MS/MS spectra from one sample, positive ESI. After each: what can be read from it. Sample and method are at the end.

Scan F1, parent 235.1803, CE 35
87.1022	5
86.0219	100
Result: Best ion formula, uncertain: C14H23N2O+. Some main peaks are unassigned, so the spectrum may be mixed. It comes off at 11.6 min.

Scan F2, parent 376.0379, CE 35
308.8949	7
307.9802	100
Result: Best ion formula, uncertain: C15H17Cl3N3O2+. This scan alone may not settle the call. It comes off at 11.6 min.

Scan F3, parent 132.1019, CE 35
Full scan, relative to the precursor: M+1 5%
86.0598	100	C4H8NO+ loss of C2H6O
Result: Best ion formula, uncertain: C6H14NO2+. This scan alone may not settle the call. Estimated probability 0.88. It comes off at 11.6 min.

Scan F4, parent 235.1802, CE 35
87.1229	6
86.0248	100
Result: Best ion formula, uncertain: C14H23N2O+. Some main peaks are unassigned, so the spectrum may be mixed. It comes off at 11.6 min.

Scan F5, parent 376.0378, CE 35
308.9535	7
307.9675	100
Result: Likely Prochloraz, CCCN(CCOc1c(Cl)cc(Cl)cc1Cl)C(=O)n1ccnc1 (C15H16Cl3N3O2, [M+H]+). This scan alone may not settle the call. Estimated probability 0.82. It comes off at 11.6 min.
Possible structures for C15H16Cl3N3O2 [M+H]+ (probability): Prochloraz, CCCN(CCOc1c(Cl)cc(Cl)cc1Cl)C(=O)n1ccnc1: 0.82 | something else: 0.18

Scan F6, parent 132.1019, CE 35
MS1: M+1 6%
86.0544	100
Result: Best ion formula, uncertain: C6H14NO2+. This scan alone may not settle the call. Some main peaks are unassigned, so the spectrum may be mixed. It comes off at 11.6 min.

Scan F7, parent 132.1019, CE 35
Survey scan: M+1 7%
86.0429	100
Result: Best ion formula, uncertain: C6H14NO2+. This scan alone may not settle the call. Some main peaks are unassigned, so the spectrum may be mixed. It comes off at 11.6 min.

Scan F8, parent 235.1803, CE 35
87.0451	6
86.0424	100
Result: Best ion formula, uncertain: C14H23N2O+. Some main peaks are unassigned, so the spectrum may be mixed. It comes off at 11.7 min.

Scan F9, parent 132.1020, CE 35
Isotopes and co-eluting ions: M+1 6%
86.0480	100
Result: Best ion formula, uncertain: C6H14NO2+. Some main peaks are unassigned, so the spectrum may be mixed. It comes off at 11.7 min.

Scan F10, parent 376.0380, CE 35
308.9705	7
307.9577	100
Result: Best ion formula, uncertain: C15H17Cl3N3O2+. This scan alone may not settle the call. Some main peaks are unassigned, so the spectrum may be mixed. It comes off at 11.7 min.

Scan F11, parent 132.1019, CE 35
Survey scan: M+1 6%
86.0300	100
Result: Best ion formula, uncertain: C6H14NO2+. This scan alone may not settle the call. Some main peaks are unassigned, so the spectrum may be mixed. It comes off at 11.7 min.

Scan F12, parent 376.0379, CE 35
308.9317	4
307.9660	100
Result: Likely Prochloraz, CCCN(CCOc1c(Cl)cc(Cl)cc1Cl)C(=O)n1ccnc1 (C15H16Cl3N3O2, [M+H]+). This scan alone may not settle the call. Estimated probability 0.83. It comes off at 11.7 min.
Possible structures for C15H16Cl3N3O2 [M+H]+ (probability): Prochloraz, CCCN(CCOc1c(Cl)cc(Cl)cc1Cl)C(=O)n1ccnc1: 0.83 | something else: 0.17

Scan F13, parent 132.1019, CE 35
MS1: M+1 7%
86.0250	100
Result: Best ion formula, uncertain: C6H14NO2+. This scan alone may not settle the call. Some main peaks are unassigned, so the spectrum may be mixed. It comes off at 11.7 min.

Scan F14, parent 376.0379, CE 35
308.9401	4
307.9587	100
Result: Best ion formula, uncertain: C15H17Cl3N3O2+. This scan alone may not settle the call. Some main peaks are unassigned, so the spectrum may be mixed. It comes off at 11.7 min.

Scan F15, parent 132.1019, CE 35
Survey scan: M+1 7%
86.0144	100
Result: Best ion formula, uncertain: C6H14NO2+. Some main peaks are unassigned, so the spectrum may be mixed. It comes off at 11.7 min.

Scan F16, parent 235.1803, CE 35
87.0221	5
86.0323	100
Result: Best ion formula, uncertain: C14H23N2O+. Some main peaks are unassigned, so the spectrum may be mixed. It comes off at 11.7 min.

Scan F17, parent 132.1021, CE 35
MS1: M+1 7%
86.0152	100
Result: Best ion formula, uncertain: C6H14NO2+. Some main peaks are unassigned, so the spectrum may be mixed. It comes off at 11.8 min.

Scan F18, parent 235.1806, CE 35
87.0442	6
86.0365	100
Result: Best ion formula, uncertain: C14H23N2O+. Some main peaks are unassigned, so the spectrum may be mixed. It comes off at 11.8 min.

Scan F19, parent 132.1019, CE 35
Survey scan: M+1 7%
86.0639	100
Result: The ion is C6H14NO2+. Some main peaks are unassigned, so the spectrum may be mixed. It comes off at 11.8 min.

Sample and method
Source given for the study: Cucurbita maxima
MS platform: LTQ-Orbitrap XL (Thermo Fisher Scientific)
This injection: treatment: raw; isolate: KDRI2022_SE67_CM0001; organism: Cucurbita maxima; tissue: fruit
Data set: LC-MS analysis of boiled squash
